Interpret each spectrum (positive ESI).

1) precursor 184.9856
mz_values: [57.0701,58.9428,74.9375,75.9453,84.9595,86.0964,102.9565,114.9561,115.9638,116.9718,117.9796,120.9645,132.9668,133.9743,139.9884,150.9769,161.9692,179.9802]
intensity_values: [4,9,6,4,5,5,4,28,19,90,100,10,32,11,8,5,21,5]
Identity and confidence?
Reads as inorganic or metal-containing ion. Confidence 0.80. RT 422 s.

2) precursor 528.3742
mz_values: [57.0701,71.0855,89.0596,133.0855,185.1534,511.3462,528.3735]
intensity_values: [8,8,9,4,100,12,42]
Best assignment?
Tentatively CCCCCCCCC(=O)OCCOCCOCCOCCOCCOCCOCCOCCO (C25H50O10, [M+NH4]+). Likely class: Fatty Acyls. Confidence 0.66. RT 423 s.
Fragment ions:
528.3735: precursor
511.3462: C25H51O10+ (loss of NH3)
185.1534: C11H21O2+
89.0596: C4H9O2+
71.0855: C5H11+
57.0701: C4H9+
Possible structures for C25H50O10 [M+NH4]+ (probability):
CCCCCCCCC(=O)OCCOCCOCCOCCOCCOCCOCCOCCO: 66%
not listed: 34%

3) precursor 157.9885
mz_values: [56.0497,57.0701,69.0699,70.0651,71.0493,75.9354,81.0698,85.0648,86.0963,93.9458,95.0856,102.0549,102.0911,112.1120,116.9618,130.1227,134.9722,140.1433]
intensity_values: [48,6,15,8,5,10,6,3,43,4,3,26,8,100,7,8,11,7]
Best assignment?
Formula: undetermined. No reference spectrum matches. RT 417 s.

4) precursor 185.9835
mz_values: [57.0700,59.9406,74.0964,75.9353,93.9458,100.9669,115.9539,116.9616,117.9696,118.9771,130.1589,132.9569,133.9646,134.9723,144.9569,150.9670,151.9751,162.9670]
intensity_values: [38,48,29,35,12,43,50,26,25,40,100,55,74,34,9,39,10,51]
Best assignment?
Reads as inorganic or metal-containing ion. Confidence 0.80. RT 395 s.

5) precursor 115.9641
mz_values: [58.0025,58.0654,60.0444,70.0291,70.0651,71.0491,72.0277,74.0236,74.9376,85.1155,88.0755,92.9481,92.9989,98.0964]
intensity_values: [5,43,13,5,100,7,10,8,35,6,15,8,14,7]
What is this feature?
Formula: undetermined. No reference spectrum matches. RT 407 s.

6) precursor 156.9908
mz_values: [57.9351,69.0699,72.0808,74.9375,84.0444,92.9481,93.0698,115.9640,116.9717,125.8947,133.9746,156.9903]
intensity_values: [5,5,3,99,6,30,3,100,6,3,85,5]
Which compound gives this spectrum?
Reads as inorganic or metal-containing ion. Confidence 0.80. RT 409 s.

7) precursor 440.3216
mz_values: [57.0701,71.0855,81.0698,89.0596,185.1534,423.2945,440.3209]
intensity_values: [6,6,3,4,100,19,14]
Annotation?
Tentatively CCCCCCCCC(=O)OCCOCCOCCOCCOCCOCCO (C21H42O8, [M+NH4]+). Likely class: Fatty Acyls. Confidence 0.65. RT 416 s.
Fragment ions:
440.3209: precursor
423.2945: C21H43O8+ (loss of NH3)
185.1534: C11H21O2+
89.0596: C4H9O2+
71.0855: C5H11+
57.0701: C4H9+
Possible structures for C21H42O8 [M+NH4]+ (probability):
CCCCCCCCC(=O)OCCOCCOCCOCCOCCOCCO: 65%
CC(CC(=O)OCCOCCOCCOCCOCCOCCO)CC(C)(C)C: 5%
not listed: 30%

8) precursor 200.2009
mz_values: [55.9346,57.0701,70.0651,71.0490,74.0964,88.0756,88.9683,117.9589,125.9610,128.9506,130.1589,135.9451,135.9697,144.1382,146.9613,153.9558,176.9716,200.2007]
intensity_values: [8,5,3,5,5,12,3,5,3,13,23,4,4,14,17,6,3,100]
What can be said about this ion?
Tentatively N,N-dibutylbutanamide, CCCCN(CCCC)C(=O)CCC (C12H25NO, [M+H]+). RT 422 s.

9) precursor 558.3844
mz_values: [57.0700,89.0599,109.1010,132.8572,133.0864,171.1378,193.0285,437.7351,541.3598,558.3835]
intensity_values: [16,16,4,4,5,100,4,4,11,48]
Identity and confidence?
[M+NH4]+ of C26H52O11, probably CCCCCCCC(=O)OCCOCCOCCOCCOCCOCCOCCOCCOCCO. Confidence 0.73. RT 400 s.
Fragment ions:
558.3835: precursor
171.1378: C10H19O2+
133.0864: C6H13O3+
89.0599: C4H9O2+
57.0700: C4H9+
Possible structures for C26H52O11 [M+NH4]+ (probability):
CCCCCCCC(=O)OCCOCCOCCOCCOCCOCCOCCOCCOCCO: 73%
CCCCC(CC)C(=O)OCCOCCOCCOCCOCCOCCOCCOCCOCCO: 5%
not listed: 22%

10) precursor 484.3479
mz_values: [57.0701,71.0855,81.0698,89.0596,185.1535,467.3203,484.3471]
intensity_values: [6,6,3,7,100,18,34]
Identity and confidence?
[M+NH4]+ of C23H46O9, probably CCCCCCCCC(=O)OCCOCCOCCOCCOCCOCCOCCO. Likely class: Fatty Acyls. Confidence 0.72. RT 422 s.
Fragment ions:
484.3471: precursor
467.3203: C23H47O9+ (loss of NH3)
185.1535: C11H21O2+
89.0596: C4H9O2+
71.0855: C5H11+
57.0701: C4H9+
Possible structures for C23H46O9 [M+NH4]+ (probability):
CCCCCCCCC(=O)OCCOCCOCCOCCOCCOCCOCCO: 72%
not listed: 28%

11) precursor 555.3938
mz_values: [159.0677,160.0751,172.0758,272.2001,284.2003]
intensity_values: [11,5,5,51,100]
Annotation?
Best ion formula, uncertain: C37H51N2O2+. Confidence 0.67. RT 397 s.
Fragment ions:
284.2003: C19H26NO+
272.2001: C18H26NO+
172.0758: C11H10NO+
160.0751: C10H10NO+
159.0677: C10H9NO+•

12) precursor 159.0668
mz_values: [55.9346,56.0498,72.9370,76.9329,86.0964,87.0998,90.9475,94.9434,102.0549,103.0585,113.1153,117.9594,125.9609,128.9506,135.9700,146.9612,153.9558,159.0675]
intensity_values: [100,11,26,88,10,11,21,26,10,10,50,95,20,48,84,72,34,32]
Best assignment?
Reads as inorganic or metal-containing ion. Confidence 0.80. RT 396 s.

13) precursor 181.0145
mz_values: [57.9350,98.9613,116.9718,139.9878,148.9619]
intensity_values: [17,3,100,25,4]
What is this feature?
Reads as inorganic or metal-containing ion. Confidence 0.80. RT 417 s.

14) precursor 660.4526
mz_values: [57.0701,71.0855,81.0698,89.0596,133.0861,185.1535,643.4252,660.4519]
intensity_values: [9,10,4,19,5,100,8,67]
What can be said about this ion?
[M+NH4]+ of C31H62O13, probably CCCCCCCCC(=O)OCCOCCOCCOCCOCCOCCOCCOCCOCCOCCOCCO. Likely class: Fatty Acyls. Confidence 0.71. RT 418 s.
Fragment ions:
660.4519: precursor
643.4252: C31H63O13+ (loss of NH3)
185.1535: C11H21O2+
133.0861: C6H13O3+
89.0596: C4H9O2+
81.0698: C6H9+
71.0855: C5H11+
57.0701: C4H9+
Possible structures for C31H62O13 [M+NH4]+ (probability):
CCCCCCCCC(=O)OCCOCCOCCOCCOCCOCCOCCOCCOCCOCCOCCO: 71%
not listed: 29%

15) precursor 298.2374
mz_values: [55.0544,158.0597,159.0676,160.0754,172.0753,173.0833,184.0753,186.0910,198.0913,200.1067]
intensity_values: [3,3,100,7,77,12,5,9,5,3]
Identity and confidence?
Composition C17H32NO3+; not identified further. A better scan would help confirm this. RT 413 s.

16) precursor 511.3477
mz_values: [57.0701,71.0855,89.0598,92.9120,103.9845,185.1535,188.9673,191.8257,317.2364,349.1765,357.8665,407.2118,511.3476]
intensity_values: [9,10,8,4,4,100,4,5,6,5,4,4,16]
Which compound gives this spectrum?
Tentatively CCCCCCCCC(=O)OCCOCCOCCOCCOCCOCCOCCOCCO (C25H50O10, [M+H]+). Likely class: Fatty Acyls. Confidence 0.55. RT 420 s.
Fragment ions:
511.3476: precursor
185.1535: C11H21O2+
89.0598: C4H9O2+
71.0855: C5H11+
57.0701: C4H9+
Possible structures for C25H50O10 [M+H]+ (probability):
CCCCCCCCC(=O)OCCOCCOCCOCCOCCOCCOCCOCCO: 55%
not listed: 45%

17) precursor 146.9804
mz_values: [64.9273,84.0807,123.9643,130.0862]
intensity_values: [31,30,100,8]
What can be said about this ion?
Reads as inorganic or metal-containing ion. Confidence 0.80. RT 418 s.

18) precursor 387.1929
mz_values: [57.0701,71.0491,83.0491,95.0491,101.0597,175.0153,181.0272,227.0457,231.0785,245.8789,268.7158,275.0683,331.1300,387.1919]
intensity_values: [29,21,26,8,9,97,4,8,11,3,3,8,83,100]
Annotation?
Best ion formula, uncertain: C21H27N2O5+. RT 401 s.

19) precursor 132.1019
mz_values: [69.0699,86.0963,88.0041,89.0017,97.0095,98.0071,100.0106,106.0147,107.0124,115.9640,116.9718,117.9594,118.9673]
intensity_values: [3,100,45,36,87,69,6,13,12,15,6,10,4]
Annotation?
[M+H]+ of C6H13NO2; a weak lead is Leucine, CC(C)CC(N)C(=O)O or something close to it. Much of the strong signal is not assigned to this ion. RT 405 s.

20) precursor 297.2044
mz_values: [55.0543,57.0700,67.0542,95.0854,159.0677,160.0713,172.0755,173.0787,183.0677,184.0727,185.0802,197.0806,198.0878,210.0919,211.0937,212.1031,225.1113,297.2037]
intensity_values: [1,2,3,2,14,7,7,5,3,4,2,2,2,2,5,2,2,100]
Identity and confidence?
Composition C20H26NO+; not identified further. Likely class: Quinolines and derivatives. What was isolated is the M+1 isotope of that ion. Confidence 0.98. RT 414 s.

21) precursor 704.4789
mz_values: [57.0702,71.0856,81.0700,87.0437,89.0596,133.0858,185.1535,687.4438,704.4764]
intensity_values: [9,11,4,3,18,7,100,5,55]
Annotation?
Tentatively CCCCCCCCC(=O)OCCOCCOCCOCCOCCOCCOCCOCCOCCOCCOCCOCCO (C33H66O14, [M+NH4]+). Likely class: Fatty Acyls. Confidence 0.66. RT 420 s.
Fragment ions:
704.4764: precursor
185.1535: C11H21O2+
133.0858: C6H13O3+
89.0596: C4H9O2+
71.0856: C5H11+
57.0702: C4H9+
Possible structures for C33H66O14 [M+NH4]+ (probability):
CCCCCCCCC(=O)OCCOCCOCCOCCOCCOCCOCCOCCOCCOCCOCCOCCO: 66%
not listed: 34%

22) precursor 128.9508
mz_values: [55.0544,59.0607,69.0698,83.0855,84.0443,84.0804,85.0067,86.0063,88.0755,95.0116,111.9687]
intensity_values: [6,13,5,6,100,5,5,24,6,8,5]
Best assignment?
Formula: undetermined. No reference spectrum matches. RT 407 s.

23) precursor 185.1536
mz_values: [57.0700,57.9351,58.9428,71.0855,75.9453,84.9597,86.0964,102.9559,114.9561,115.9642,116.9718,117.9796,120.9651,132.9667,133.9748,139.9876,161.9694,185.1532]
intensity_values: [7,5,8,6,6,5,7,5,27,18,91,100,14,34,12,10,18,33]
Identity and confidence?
Composition C11H21O2+; not identified further. Possibly formed in the source. Much of the strong signal is not assigned to this ion. RT 414 s.

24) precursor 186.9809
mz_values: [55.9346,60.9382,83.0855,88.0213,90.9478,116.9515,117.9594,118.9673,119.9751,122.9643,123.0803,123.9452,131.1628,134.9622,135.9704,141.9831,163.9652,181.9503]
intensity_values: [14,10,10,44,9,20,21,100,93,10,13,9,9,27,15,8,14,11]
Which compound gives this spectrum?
Reads as inorganic or metal-containing ion. Confidence 0.80. RT 403 s.

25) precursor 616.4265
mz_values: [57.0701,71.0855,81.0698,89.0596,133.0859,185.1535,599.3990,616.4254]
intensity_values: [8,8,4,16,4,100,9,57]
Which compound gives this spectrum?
Tentatively CCCCCCCCC(=O)OCCOCCOCCOCCOCCOCCOCCOCCOCCOCCO (C29H58O12, [M+NH4]+). Confidence 0.69. RT 418 s.
Fragment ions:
616.4254: precursor
599.3990: C29H59O12+ (loss of NH3)
185.1535: C11H21O2+
133.0859: C6H13O3+
89.0596: C4H9O2+
81.0698: C6H9+
71.0855: C5H11+
57.0701: C4H9+
Possible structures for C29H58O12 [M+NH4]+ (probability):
CCCCCCCCC(=O)OCCOCCOCCOCCOCCOCCOCCOCCOCCOCCO: 69%
not listed: 31%

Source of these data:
Organism or sample type: Pseudomonas aeruginosa
MS platform: Q Exactive
Study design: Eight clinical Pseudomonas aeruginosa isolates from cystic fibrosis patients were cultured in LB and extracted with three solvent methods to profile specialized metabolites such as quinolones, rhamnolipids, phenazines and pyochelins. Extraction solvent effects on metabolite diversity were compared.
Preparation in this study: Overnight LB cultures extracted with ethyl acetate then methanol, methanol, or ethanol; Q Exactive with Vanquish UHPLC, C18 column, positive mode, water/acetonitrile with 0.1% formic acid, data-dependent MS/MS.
Strain: isolate VVP68
Extract: ethanol
Medium: Lysogeny Broth (LB)
Material: culture
Health: cystic fibrosis clinical isolate
Study: P aeruginosa specialized metabolome
